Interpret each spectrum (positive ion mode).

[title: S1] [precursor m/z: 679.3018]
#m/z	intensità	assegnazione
85.027	11.1
97.028	4.5	C5H5O2+
101.061	6.5
108.849	4.5
111.041	7.6
113.058	4.4
119.070	4.7	C5H11O3+
127.038	4.8	C6H7O3+
139.076	4.1	C8H11O2+
143.070	100.0	C7H11O3+
144.075	7.4
155.072	6.3
167.069	21.8	C9H11O3+
185.081	29.0	C9H13O4+
201.122	4.7
203.091	21.5	C9H15O5+
221.103	26.7	C9H17O6+
243.122	23.9	C12H19O5+
244.125	10.8
261.131	16.7
279.139	13.6	C19H19O2+
280.142	5.2
301.173	5.1
337.184	84.7	C15H29O8+
338.184	4.0
383.160	6.2
384.158	4.4
499.246	8.6
//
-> Ion C27H51O19+, likely [M+H]+ of C27H50O19; structure open. A better scan would help confirm this. Retention time: 2.2 min.

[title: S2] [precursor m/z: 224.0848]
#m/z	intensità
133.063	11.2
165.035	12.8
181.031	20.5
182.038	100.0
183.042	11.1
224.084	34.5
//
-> Mass differences fit C3H6 to 182.038. Tentative formulas, best first: C10H14N3OS+ (score 0.70, explains 54%). The first would be C10H13N3OS as [M+H]+. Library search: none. Retention time: 2.2 min.

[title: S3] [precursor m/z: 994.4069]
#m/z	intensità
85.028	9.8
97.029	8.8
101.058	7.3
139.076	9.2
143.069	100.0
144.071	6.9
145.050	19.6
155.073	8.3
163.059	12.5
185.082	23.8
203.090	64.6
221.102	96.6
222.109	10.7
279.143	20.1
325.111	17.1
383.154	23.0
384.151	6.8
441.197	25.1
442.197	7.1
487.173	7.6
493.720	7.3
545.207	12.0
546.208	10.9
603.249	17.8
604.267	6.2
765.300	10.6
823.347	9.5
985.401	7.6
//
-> By mass alone: 97.029 C5H5O2+, 85.028 C4H5O2+. No formula scored well. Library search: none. Retention time: 2.2 min.

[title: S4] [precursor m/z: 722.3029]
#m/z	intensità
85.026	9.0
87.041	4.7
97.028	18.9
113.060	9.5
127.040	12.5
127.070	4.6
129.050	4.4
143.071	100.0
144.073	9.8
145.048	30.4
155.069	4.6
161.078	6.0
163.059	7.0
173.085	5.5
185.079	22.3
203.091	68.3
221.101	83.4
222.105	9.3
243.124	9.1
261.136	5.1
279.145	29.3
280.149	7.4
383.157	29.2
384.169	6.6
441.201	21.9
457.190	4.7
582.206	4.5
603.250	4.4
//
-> By mass alone: 113.060 C6H9O2+, 97.028 C5H5O2+. No formula scored well. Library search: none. Retention time: 2.2 min.

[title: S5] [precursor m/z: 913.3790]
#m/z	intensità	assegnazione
97.027	6.6
110.023	5.6
113.059	16.7	C6H9O2+
127.039	6.0	C6H7O3+
127.071	8.7
139.075	7.4	C8H11O2+
143.069	100.0	C7H11O3+
144.073	15.3
155.070	6.5	C8H11O3+
185.080	32.6	C9H13O4+
203.092	60.9	C9H15O5+
204.094	5.6
221.102	76.7	C9H17O6+
222.105	10.0
224.087	8.0
275.025	5.2	C6H11O12+
279.143	21.7	C12H23O7+
280.147	6.9
325.113	6.2	C12H21O10+
383.151	26.7
384.157	15.8	C22H24O6+•
385.152	5.8
441.192	26.0	C25H29O7+
442.184	9.4
499.229	6.9	C28H35O8+
545.220	11.4
603.252	9.4	C24H43O17+
823.368	5.9
//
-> Ion formula probably C36H65O26+. A better scan would help confirm this. Retention time: 2.2 min.
Candidates for C36H64O26 [M+H]+, with the chance of each: OCCC1OC(O)C(O)C(OC(O)C=C(OC2OC(CCO)C(O)C(OC(O)C=C(OC3OC(CO)(CCO)CC(O)C3O)C(O)CC(O)CO)C2O)C(O)CC(O)CO)C1O 13%; none of these 87%

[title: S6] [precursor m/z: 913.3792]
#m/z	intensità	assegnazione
97.026	8.1
113.062	21.0
117.054	8.0	C5H9O3+
127.042	13.5
143.070	100.0	C7H11O3+
144.070	7.7
145.048	7.3
173.080	15.8	C8H13O4+
185.080	28.5	C9H13O4+
203.090	94.8	C9H15O5+
204.093	10.7
221.102	77.3	C9H17O6+
222.088	9.8
222.107	22.7
223.109	7.0
239.111	6.3	C9H19O7+
279.145	37.4	C12H23O7+
280.147	7.8
325.115	6.6
350.121	8.4
383.153	56.6	C15H27O11+
384.158	7.2
441.196	39.5	C18H33O12+
442.201	6.9
545.213	14.4
603.259	16.2
604.266	10.9
741.770	8.4
//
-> Ion formula probably C36H65O26+. A better scan would help confirm this. Retention time: 2.3 min.
Candidates for C36H64O26 [M+H]+, with the chance of each: OCCC1OC(O)C(O)C(OC(O)C=C(OC2OC(CCO)C(O)C(OC(O)C=C(OC3OC(CO)(CCO)CC(O)C3O)C(O)CC(O)CO)C2O)C(O)CC(O)CO)C1O 13%; none of these 87%

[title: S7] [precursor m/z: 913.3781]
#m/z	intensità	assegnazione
85.027	5.8
97.027	14.8	C5H5O2+
127.041	4.7
127.074	4.4
143.069	100.0	C7H11O3+
145.050	6.4	C6H9O4+
173.082	6.2
185.082	28.0
203.090	63.1	C9H15O5+
204.092	13.3
205.095	4.8
221.103	81.9	C9H17O6+
279.143	28.5	C12H23O7+
325.118	4.2
383.156	40.1	C15H27O11+
384.163	6.0
441.202	18.1	C29H29O4+
499.242	6.1
545.205	13.4	C21H37O16+
603.244	6.2
661.287	7.9	C27H49O18+
662.304	6.5
765.297	7.0	C30H53O22+
//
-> Ion formula probably C36H65O26+. A better scan would help confirm this. Retention time: 2.3 min.
Candidates for C36H64O26 [M+H]+, with the chance of each: OCCC1OC(O)C(O)C(OC(O)C=C(OC2OC(CCO)C(O)C(OC(O)C=C(OC3OC(CO)(CCO)CC(O)C3O)C(O)CC(O)CO)C2O)C(O)CC(O)CO)C1O 13%; none of these 87%

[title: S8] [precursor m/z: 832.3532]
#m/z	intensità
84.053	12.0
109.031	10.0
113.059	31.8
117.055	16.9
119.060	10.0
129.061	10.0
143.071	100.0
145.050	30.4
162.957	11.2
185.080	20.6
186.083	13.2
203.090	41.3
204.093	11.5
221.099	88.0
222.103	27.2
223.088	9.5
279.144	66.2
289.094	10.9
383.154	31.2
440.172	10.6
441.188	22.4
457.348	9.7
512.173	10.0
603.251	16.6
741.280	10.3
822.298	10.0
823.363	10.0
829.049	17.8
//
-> By mass alone: 143.071 C7H11O3+, 119.060 C7H7N2+, 117.055 C5H9O3+. No formula scored well. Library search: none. Retention time: 2.3 min.

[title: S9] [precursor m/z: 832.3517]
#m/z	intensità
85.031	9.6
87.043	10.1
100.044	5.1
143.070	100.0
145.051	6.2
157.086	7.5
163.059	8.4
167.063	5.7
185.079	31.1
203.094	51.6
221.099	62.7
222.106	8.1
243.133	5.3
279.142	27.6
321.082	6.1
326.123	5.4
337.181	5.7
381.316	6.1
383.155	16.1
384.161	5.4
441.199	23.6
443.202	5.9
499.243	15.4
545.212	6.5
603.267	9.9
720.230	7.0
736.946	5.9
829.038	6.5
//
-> By mass alone: 157.086 C8H13O3+, 87.043 C4H7O2+. No formula scored well. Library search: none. Retention time: 2.3 min.

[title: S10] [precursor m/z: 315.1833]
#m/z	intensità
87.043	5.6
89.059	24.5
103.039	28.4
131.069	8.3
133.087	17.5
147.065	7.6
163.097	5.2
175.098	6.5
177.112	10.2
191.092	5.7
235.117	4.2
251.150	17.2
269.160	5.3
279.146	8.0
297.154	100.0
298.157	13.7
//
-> Reads as magnesium adduct ion (MgC15H31O3S+). Retention time: 2.3 min.

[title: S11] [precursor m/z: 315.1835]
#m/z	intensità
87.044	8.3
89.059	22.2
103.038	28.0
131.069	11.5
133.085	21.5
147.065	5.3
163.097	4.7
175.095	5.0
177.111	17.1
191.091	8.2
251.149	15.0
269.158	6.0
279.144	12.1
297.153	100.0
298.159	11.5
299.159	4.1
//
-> Reads as magnesium adduct ion (MgC15H31O3S+). Retention time: 2.3 min.

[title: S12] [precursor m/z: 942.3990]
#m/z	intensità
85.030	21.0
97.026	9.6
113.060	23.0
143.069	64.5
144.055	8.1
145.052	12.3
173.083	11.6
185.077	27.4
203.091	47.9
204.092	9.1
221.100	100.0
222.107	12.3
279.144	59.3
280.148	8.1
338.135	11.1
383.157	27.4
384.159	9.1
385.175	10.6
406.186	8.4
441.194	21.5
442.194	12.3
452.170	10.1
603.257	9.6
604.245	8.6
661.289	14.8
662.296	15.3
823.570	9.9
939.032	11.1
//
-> By mass alone: 144.055 C8H6N3+, 113.060 C6H9O2+. No formula scored well. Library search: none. Retention time: 2.4 min.

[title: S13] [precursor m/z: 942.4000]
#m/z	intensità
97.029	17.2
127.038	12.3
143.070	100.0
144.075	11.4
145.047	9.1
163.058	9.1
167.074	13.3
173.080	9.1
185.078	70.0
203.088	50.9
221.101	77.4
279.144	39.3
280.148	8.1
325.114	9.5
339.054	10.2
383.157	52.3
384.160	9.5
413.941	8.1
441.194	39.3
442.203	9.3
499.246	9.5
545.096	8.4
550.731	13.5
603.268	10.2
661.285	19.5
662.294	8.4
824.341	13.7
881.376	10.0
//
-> By mass alone: 143.070 C7H11O3+, 97.029 C5H5O2+. No formula scored well. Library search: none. Retention time: 2.4 min.

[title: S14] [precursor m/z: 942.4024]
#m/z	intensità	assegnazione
97.027	19.2	C3H3N3O+•
127.039	8.0	C6H7O3+
127.075	12.2	C7H11O2+
139.075	7.7	C8H11O2+
141.052	7.5
143.070	100.0	C7H11O3+
145.048	34.0
179.091	7.3	C7H15O5+
185.081	39.4
191.003	7.5	C2H7O10+
203.091	53.4	C9H15O5+
204.093	7.5
221.102	79.2
222.104	23.4
254.997	8.0	C6H7O11+
279.143	84.1
383.153	44.3
384.159	9.6
391.121	7.7
441.197	22.0
464.501	8.7
545.207	14.8
603.258	15.2
604.251	8.4
661.290	11.7
765.287	9.1
881.361	8.7
939.453	8.2
//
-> Ion formula probably C40H56N13O14+. Another ion of the same compound would help confirm this. Retention time: 2.4 min.

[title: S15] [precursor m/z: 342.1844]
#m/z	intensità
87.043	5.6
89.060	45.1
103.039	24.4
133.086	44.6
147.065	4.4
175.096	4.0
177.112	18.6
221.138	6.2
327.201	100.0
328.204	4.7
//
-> Reads as magnesium adduct ion (MgC18H28N3S+). Retention time: 2.5 min.

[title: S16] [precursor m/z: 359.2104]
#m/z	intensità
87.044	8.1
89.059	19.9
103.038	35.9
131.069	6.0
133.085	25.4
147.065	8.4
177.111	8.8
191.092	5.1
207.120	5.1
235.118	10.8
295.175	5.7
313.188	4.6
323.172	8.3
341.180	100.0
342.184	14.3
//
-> Reads as magnesium adduct ion (MgC17H35O4S+). Retention time: 2.5 min.

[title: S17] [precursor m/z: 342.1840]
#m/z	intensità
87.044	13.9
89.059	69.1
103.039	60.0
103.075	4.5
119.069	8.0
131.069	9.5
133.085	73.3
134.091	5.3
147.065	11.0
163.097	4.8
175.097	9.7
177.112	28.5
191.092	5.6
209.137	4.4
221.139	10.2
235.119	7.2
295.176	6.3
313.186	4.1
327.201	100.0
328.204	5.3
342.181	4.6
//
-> Reads as magnesium adduct ion (MgC18H28N3S+). Retention time: 2.5 min.

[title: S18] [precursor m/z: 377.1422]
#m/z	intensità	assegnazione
105.031	0.7	C5H6NaO+
112.995	0.7
159.026	0.7	C4H8NaO5+
159.117	0.9	C12H15+
163.024	0.8	C5H7O6+
195.064	1.0	C10H11O4+
217.105	0.7	C8H18NaO5+
227.200	0.7
230.121	0.8
234.968	0.7	C4H4NaO10+
249.306	1.0
251.087	0.8
261.132	1.0
277.093	0.8	C11H17O8+
302.135	0.7
314.761	1.0
319.138	16.4	C14H23O8+ (H3NaO2 lost)
320.133	0.8
320.151	0.8
321.025	1.0
331.145	1.3
335.084	0.7
337.029	0.8
352.993	0.7
358.126	0.7
375.109	1.0
375.251	0.8
377.142	100.0	C14H26NaO10+ (precursor)
//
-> Ion formula probably C14H26NaO10+. A better scan would help confirm this. Retention time: 2.5 min.

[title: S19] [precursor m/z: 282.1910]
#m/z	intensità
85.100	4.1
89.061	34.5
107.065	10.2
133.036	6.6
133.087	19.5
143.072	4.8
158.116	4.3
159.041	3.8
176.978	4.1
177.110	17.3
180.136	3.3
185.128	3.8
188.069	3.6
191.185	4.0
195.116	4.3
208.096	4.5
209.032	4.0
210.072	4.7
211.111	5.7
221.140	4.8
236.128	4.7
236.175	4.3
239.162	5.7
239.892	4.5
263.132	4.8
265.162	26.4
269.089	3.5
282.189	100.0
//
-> The ion is C12H28NO6+. A better scan would help confirm this. Retention time: 2.5 min.

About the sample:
Organism: Homo sapiens
Acquired on: maXis impact HD
Sample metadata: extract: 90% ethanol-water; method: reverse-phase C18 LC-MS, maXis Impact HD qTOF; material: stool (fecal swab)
Project: American Gut Phase 1 - Metabolomics
